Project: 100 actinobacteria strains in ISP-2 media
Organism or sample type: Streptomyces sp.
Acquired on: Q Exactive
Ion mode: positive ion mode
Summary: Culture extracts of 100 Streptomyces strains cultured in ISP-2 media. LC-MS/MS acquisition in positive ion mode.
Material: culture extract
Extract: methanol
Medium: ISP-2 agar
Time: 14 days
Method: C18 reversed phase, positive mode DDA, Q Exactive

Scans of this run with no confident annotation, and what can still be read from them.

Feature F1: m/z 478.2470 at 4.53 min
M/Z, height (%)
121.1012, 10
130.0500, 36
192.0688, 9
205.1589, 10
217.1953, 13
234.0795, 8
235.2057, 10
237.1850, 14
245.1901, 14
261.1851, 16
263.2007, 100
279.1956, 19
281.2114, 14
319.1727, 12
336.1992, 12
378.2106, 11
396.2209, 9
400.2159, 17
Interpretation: By mass alone: 130.0500 C5H8NO3+, 121.1012 C9H13+. Candidate ion formulas, none certain: C22H40NO8S+, score 0.34.

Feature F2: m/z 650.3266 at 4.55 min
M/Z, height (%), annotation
162.0638, 9, C6H9N3NaO+
179.0906, 6, 
410.2154, 5, 
427.2438, 12, 
435.2119, 11, 
441.2583, 12, 
449.2266, 7, 
453.2222, 100, 
454.2248, 12, 
467.2379, 94, 
468.2411, 13, 
600.2910, 63, 
601.2938, 14, 
614.3063, 59, 
615.3093, 13, 
Interpretation: Ion formula probably C31H45N7NaO7+. This ion alone may not settle the call.

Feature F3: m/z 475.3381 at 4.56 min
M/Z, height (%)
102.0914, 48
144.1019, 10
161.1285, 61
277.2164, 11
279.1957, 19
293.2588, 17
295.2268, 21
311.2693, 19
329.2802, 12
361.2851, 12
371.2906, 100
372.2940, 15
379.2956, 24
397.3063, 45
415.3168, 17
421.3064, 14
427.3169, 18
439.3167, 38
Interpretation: Mass differences fit 2 H2O to 439.3167, 3 H2O to 421.3064, C2H4O2 to 415.3168, C6H10O4 to 329.2802. Candidate ion formulas, none certain: C24H47N2O7+, score 0.61. Top candidate: [M+H]+ of C24H46N2O7. Under C24H47N2O7+: fragments: 439.3167 C24H43N2O5+, 427.3169 C23H43N2O5+, 421.3064 C24H41N2O4+, 415.3168 C22H43N2O5+, 397.3063 C22H41N2O4+, 379.2956 C22H39N2O3+, 371.2906 C20H39N2O4+, 361.2851 C22H37N2O2+, 329.2802 C18H37N2O3+, 311.2693 C18H35N2O2+, 295.2268 C18H31O3+, 293.2588 C18H33N2O+, 161.1285 C7H17N2O2+, 144.1019 C7H14NO2+, 102.0914 C5H12NO+.
